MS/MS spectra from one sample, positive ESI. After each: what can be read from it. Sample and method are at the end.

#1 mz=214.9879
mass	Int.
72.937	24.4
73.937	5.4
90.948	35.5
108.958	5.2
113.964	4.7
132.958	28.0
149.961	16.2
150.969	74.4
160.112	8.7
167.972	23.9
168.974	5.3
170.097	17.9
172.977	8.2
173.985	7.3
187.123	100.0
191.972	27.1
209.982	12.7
Reads as inorganic or metal-containing ion. Confidence 0.80. Retention time: 4.7 min.

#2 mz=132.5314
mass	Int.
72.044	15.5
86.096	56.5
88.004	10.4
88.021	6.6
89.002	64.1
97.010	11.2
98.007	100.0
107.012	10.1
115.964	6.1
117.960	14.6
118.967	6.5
Unassigned. Retention time: 4.8 min.

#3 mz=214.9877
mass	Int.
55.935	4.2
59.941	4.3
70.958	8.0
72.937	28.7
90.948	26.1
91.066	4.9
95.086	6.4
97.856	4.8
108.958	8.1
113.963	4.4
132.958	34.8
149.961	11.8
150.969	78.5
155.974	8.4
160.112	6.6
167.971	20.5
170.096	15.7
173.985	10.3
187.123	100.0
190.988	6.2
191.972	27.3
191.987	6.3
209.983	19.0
Reads as inorganic or metal-containing ion. Confidence 0.80. Retention time: 5.3 min.

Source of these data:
Instrument: Q Exactive
Run type: blank
Project: BAAT knockout mouse metabolome
